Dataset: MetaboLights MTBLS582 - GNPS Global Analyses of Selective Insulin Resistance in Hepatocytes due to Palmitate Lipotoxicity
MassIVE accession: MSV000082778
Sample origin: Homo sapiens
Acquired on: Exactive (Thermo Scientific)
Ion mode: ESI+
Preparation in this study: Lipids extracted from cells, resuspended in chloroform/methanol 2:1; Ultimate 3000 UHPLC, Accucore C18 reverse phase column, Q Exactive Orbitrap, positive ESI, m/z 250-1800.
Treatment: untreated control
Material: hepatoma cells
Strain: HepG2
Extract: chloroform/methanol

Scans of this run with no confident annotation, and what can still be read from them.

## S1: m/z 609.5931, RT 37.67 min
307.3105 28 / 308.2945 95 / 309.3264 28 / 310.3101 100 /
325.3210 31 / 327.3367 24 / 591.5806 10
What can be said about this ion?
Composition C38H77N2O3+; not identified further.

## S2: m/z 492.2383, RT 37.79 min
105.0703 45 C8H9+ / 107.0495 66 C7H7O+ / 121.0649 31 C8H9O+ / 133.0648 96 C9H9O+ /
145.0647 56 C10H9O+ / 147.0802 18 C10H11O+ / 159.0803 31 C11H11O+ / 163.0752 100 C10H11O2+ /
171.0807 16 C12H11O+ / 189.0908 22 C12H13O2+
Best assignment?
Ion C29H34NO6+, likely [M+NH4]+ of C29H30O6; structure open. Estimated probability 0.98.
Structure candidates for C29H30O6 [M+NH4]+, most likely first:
0.09 c1ccc(OCC2CO2)c(Cc2cccc(Cc3ccccc3OCC3CO3)c2OCC2CO2)c1
0.06 CC(c1ccc(OCC2CO2)cc1)(c1ccc(OCC2CO2)cc1)c1ccc(OCC2CO2)cc1
0.04 c1cc(OCC2CO2)ccc1Cc1ccc(Cc2ccc(OCC3CO3)cc2)c(OCC2CO2)c1
0.81 not listed

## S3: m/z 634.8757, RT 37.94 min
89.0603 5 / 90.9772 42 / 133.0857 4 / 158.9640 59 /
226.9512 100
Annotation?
Reads as inorganic or metal-containing ion. Estimated probability 0.80.

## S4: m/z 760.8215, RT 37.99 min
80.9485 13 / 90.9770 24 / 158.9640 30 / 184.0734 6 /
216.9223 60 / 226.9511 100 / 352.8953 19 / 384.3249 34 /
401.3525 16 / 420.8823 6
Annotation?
Reads as salt cluster ion (C10H10O20ClNa12+). Estimated probability 0.74.

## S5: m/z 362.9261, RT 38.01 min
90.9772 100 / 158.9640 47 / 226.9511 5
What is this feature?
Reads as salt cluster ion (C5H5O10Na6+). Estimated probability 0.94.

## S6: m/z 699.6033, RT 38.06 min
105.0703 94 C8H9+ / 117.0699 14 C9H9+ / 122.0967 26 C8H12N+ / 131.0855 25 C10H11+ /
382.3103 18 / 384.3263 100 C26H42NO+ / 400.3159 37 / 401.3518 35 /
417.3476 40 / 681.5917 14
Best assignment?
Best ion formula, uncertain: C44H79N2O4+. Estimated probability 0.64.
Structure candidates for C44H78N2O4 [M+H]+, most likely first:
0.15 CCCCCCC(O)CC=CCCCCCCCC(=O)NCc1cccc(CNC(=O)CCCCCCCCCCC(O)CCCCCC)c1 (in silico)
0.85 not listed

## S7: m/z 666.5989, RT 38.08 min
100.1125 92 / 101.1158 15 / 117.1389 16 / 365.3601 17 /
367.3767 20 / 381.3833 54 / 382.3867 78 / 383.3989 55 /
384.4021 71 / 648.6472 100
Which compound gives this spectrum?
Small ions: 117.1389 C6H17N2+, 100.1125 C6H14N+. No confident formula. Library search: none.

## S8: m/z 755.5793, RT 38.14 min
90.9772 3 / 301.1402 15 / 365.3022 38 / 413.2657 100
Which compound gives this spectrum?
Ranked ion formulas (unconfirmed): C42H79N2O9+, score 0.12. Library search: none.

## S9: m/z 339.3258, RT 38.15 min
81.0705 56 C6H9+ / 83.0862 69 C6H11+ / 95.0860 56 C7H11+ / 97.1017 68 C7H13+ /
121.1013 60 C9H13+ / 135.1168 76 C10H15+ / 149.1323 60 C11H17+ / 163.1480 50 C12H19+ /
247.2418 100 / 265.2524 65
Best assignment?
Composition C22H43O2+; not identified further. Class: Fatty Acyls. Estimated probability 1.00.

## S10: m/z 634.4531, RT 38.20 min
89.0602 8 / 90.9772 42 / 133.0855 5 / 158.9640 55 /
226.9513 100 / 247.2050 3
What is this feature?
Composition C33H64NO10+; not identified further. Some main peaks are unassigned, so the spectrum may be mixed.

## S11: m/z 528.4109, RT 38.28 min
83.0863 4 C6H11+ / 85.1018 34 C6H13+ / 87.0446 5 C4H7O2+ / 89.0603 100 C4H9O2+ /
99.1173 4 / 107.0494 4 C7H7O+ / 133.0643 4 / 133.0860 68 C6H13O3+ /
141.1635 5 C10H21+ / 177.1118 16 C8H17O4+
Best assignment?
Tentatively CCCCCCCCCCOCCOCCOCCOCCOCCOCCOCCOCCO or a related isomer (C26H54O9, [M+NH4]+). Class: Organooxygen compounds. Estimated probability 0.52.
Structure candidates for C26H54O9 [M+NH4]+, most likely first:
0.47 CCCCCCCCCCOCCOCCOCCOCCOCCOCCOCCOCCO
0.08 CC(C)CCCCCCCOCCOCCOCCOCCOCCOCCOCCOCCO
0.04 CCCCCC(CCC)COCCOCCOCCOCCOCCOCCOCCOCCO
0.41 not listed

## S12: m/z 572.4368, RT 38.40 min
83.0862 4 C6H11+ / 85.1018 43 C6H13+ / 89.0603 100 C4H9O2+ / 103.0763 4 C5H11O2+ /
117.0914 5 C6H13O2+ / 129.1275 4 C8H17O+ / 133.0861 57 C6H13O3+ / 177.1125 24 C8H17O4+ /
193.8976 4 / 398.3951 4
Annotation?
Tentatively CCCCCCCCCCOCCOCCOCCOCCOCCOCCOCCOCCOCCO or a related isomer (C28H58O10, [M+NH4]+). Class: Organooxygen compounds. Estimated probability 0.52.
Structure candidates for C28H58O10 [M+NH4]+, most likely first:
0.31 CCCCCCCCCCOCCOCCOCCOCCOCCOCCOCCOCCOCCO
0.04 CC(C)CCCCCCCOCCOCCOCCOCCOCCOCCOCCOCCOCCO
0.65 not listed

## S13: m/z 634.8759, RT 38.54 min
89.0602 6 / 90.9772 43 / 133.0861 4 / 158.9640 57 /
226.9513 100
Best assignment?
Reads as inorganic or metal-containing ion. Estimated probability 0.80.

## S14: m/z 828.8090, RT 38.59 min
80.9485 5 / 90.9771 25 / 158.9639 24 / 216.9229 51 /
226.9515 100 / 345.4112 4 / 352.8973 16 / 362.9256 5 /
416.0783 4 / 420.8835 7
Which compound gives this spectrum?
Reads as salt cluster ion (C11H11O22ClNa13+). Estimated probability 0.81.

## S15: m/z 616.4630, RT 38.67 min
83.0860 6 C6H11+ / 85.1018 39 C6H13+ / 89.0603 100 C4H9O2+ / 117.0913 13 C6H13O2+ /
133.0860 74 C6H13O3+ / 177.1117 13 / 205.1542 8 / 308.2946 9 /
513.8050 7 / 528.5077 7
What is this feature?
Tentatively CCCCCCCCCCOCCOCCOCCOCCOCCOCCOCCOCCOCCOCCO or a related isomer (C30H62O11, [M+NH4]+). Estimated probability 0.52.
Structure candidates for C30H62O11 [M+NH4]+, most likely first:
0.36 CCCCCCCCCCOCCOCCOCCOCCOCCOCCOCCOCCOCCOCCO
0.64 not listed

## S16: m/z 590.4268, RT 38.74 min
85.1018 24 C6H13+ / 89.0602 100 / 121.0651 26 C8H9O+ / 133.0858 63 /
149.0965 11 C10H13O+ / 165.0912 12 C10H13O2+ / 247.2055 26 / 291.2321 47 C19H31O2+ /
308.2912 42 / 309.2973 54
Annotation?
Tentatively CCCCCCCCCc1ccc(OCCOCCOCCOCCOCCOCCOCCOCCO)cc1 or a related isomer (C31H56O9, [M+NH4]+). Class: Phenol ethers. Estimated probability 0.53.
Structure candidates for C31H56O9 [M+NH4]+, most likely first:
0.37 CCCCCCCCCc1ccc(OCCOCCOCCOCCOCCOCCOCCOCCO)cc1
0.63 not listed

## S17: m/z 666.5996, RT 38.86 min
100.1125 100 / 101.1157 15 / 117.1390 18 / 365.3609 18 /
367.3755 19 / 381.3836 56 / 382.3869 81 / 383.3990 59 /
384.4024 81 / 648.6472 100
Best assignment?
Small ions: 117.1390 C6H17N2+, 100.1125 C6H14N+. No confident formula. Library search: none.

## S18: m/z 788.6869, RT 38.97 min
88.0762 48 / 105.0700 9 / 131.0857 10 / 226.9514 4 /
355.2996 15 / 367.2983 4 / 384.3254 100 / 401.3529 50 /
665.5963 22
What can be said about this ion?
Small ions: 131.0857 C10H11+, 105.0700 C8H9+, 88.0762 C4H10NO+. No confident formula. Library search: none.

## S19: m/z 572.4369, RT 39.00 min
85.1018 42 C6H13+ / 86.0062 4 / 89.0603 100 C4H9O2+ / 99.1171 4 C7H15+ /
117.0910 7 C6H13O2+ / 133.0860 75 C6H13O3+ / 177.1117 18 / 251.0100 4 /
412.1645 4 / 443.7669 4
What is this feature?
Tentatively CCCCCCCCCCOCCOCCOCCOCCOCCOCCOCCOCCOCCO or a related isomer (C28H58O10, [M+NH4]+). Class: Organooxygen compounds. Estimated probability 0.52.
Structure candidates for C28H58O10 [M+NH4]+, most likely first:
0.32 CCCCCCCCCCOCCOCCOCCOCCOCCOCCOCCOCCOCCO
0.04 CC(C)CCCCCCCOCCOCCOCCOCCOCCOCCOCCOCCOCCO
0.64 not listed

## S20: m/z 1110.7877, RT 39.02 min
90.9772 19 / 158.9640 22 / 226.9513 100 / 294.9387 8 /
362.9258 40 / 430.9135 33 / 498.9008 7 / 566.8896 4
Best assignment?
Reads as salt cluster ion (C16H12O28F6Na15+). Estimated probability 0.89.

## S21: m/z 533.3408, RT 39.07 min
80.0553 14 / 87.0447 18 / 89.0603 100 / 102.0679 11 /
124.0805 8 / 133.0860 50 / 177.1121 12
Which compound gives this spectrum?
Small ions: 133.0860 C6H13O3+, 89.0603 C4H9O2+, 87.0447 C4H7O2+. Often a marker: 133.0860 (polyethylene glycol unit), 89.0603 (polyethylene glycol unit); isomers are possible. No confident formula. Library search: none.

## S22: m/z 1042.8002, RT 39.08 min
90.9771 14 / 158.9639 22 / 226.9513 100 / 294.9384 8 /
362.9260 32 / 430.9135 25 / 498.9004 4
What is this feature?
Reads as salt cluster ion (C15H11O26F6Na14+). Estimated probability 0.90.

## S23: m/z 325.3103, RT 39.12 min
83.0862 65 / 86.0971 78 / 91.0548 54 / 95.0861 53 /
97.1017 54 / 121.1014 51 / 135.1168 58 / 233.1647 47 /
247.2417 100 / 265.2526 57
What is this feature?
Small ions: 121.1014 C9H13+, 97.1017 C7H13+, 95.0861 C7H11+, 91.0548 C7H7+, 86.0971 C5H12N+, 83.0862 C6H11+. Often a marker: 91.0548 (benzyl or tropylium), 86.0971 (leucine or isoleucine immonium); isomers are possible. No confident formula. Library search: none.

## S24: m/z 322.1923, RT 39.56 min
91.0550 6 C7H7+ / 136.0755 70 C8H10NO+ / 160.1121 100 C11H14N+ / 224.0661 6 /
249.9099 6 / 277.1910 10 / 288.9968 8 / 322.1892 49 precursor
Identity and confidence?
Best ion formula, uncertain: C20H24N3O+. This scan alone may not settle the call. Estimated probability 0.66.

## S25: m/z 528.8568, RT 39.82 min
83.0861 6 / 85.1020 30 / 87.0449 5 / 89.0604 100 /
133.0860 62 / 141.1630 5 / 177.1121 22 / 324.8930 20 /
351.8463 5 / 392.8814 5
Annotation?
Small ions: 133.0860 C6H13O3+, 89.0604 C4H9O2+, 85.1020 C6H13+, 83.0861 C6H11+. Often a marker: 133.0860 (polyethylene glycol unit), 89.0604 (polyethylene glycol unit); isomers are possible. No confident formula. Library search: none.

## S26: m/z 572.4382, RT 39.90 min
83.0862 5 C6H11+ / 85.1020 36 C6H13+ / 87.0446 7 C4H7O2+ / 89.0603 100 C4H9O2+ /
99.1169 5 C7H15+ / 133.0860 60 C6H13O3+ / 141.1636 5 C10H21+ / 177.1126 17 C8H17O4+ /
199.1062 4 / 199.9842 4
Which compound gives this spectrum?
Tentatively CCCCCCCCCCOCCOCCOCCOCCOCCOCCOCCOCCOCCO or a related isomer (C28H58O10, [M+NH4]+). Class: Organooxygen compounds. Estimated probability 0.52.
Structure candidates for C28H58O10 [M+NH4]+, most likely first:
0.32 CCCCCCCCCCOCCOCCOCCOCCOCCOCCOCCOCCOCCO
0.04 CC(C)CCCCCCCOCCOCCOCCOCCOCCOCCOCCOCCOCCO
0.64 not listed

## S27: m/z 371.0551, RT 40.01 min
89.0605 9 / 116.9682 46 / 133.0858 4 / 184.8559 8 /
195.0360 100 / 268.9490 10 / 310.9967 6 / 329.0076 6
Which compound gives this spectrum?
Reads as metal adduct ion. Estimated probability 0.78.

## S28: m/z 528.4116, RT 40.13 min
83.0861 9 C6H11+ / 85.1018 41 C6H13+ / 89.0603 100 C4H9O2+ / 117.0914 3 /
133.0860 66 C6H13O3+ / 141.1637 3 / 177.1119 17 C8H17O4+ / 324.8918 8
Annotation?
Tentatively CCCCCCCCCCOCCOCCOCCOCCOCCOCCOCCOCCO or a related isomer (C26H54O9, [M+NH4]+). Class: Organooxygen compounds. Estimated probability 0.52.
Structure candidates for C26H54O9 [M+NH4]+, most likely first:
0.29 CCCCCCCCCCOCCOCCOCCOCCOCCOCCOCCOCCO
0.08 CC(C)CCCCCCCOCCOCCOCCOCCOCCOCCOCCOCCO
0.04 CCCCCC(CCC)COCCOCCOCCOCCOCCOCCOCCOCCO
0.59 not listed

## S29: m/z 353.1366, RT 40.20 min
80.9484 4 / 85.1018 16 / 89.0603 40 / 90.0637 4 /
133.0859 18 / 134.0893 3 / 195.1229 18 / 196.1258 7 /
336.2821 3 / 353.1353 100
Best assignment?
Small ions: 89.0603 C4H9O2+, 85.1018 C6H13+. Often a marker: 89.0603 (polyethylene glycol unit); isomers are possible. No confident formula. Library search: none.

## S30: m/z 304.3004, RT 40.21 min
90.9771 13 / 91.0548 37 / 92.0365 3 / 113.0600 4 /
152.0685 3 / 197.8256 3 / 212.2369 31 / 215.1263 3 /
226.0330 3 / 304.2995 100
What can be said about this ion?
Best ion formula, uncertain: C21H38N+. This scan alone may not settle the call.

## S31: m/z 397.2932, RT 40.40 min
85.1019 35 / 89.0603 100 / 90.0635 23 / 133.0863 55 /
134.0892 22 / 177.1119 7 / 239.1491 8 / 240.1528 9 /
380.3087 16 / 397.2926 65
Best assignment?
Small ions: 133.0863 C6H13O3+, 89.0603 C4H9O2+, 85.1019 C6H13+. Often a marker: 133.0863 (polyethylene glycol unit), 89.0603 (polyethylene glycol unit); isomers are possible. No confident formula. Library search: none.

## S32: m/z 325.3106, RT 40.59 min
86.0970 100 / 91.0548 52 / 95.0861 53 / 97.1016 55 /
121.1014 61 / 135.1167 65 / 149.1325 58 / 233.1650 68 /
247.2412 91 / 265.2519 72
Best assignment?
Small ions: 121.1014 C9H13+, 97.1016 C7H13+, 95.0861 C7H11+, 91.0548 C7H7+, 86.0970 C5H12N+. Often a marker: 91.0548 (benzyl or tropylium), 86.0970 (leucine or isoleucine immonium); isomers are possible. No confident formula. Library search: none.

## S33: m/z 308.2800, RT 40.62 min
85.1018 54 C6H13+ / 89.0603 100 / 99.1173 3 / 107.0708 9 C4H11O3+ /
133.0856 24 / 141.1638 4 / 151.0964 69 C6H15O4+ / 291.2531 8 C16H35O4+ loss of NH3
Identity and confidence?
Tentatively 2-[2-(2-decoxyethoxy)ethoxy]ethanol, CCCCCCCCCCOCCOCCOCCO or a related isomer (C16H34O4, [M+NH4]+). Class: Organooxygen compounds. Estimated probability 0.52.
Structure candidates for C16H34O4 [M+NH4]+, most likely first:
0.34 2-[2-(2-decoxyethoxy)ethoxy]ethanol, CCCCCCCCCCOCCOCCOCCO
0.11 2-[2-[2-(8-methylnonoxy)ethoxy]ethoxy]ethanol, CC(C)CCCCCCCOCCOCCOCCO
0.55 not listed

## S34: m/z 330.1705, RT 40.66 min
90.9770 13 / 98.9847 56 / 105.0704 43 C8H9+ / 107.0495 37 C7H7O+ /
121.0650 35 C8H9O+ / 133.0648 100 C9H9O+ / 145.0647 16 C10H9O+ / 159.0803 20 C11H11O+ /
163.0753 54 C10H11O2+ / 189.0909 19 C12H13O2+
Identity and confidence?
Tentatively c1cc(OCC2CO2)ccc1Cc1ccc(OCC2CO2)cc1 or a related isomer (C19H20O4, [M+NH4]+). Class: Benzene and substituted derivatives. Estimated probability 0.57.
Structure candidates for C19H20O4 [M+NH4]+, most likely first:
0.18 c1cc(OCC2CO2)ccc1Cc1ccc(OCC2CO2)cc1
0.12 c1ccc(OCC2CO2)c(Cc2ccccc2OCC2CO2)c1
0.07 c1ccc(OCC2CO2)c(Cc2ccc(OCC3CO3)cc2)c1
0.63 not listed
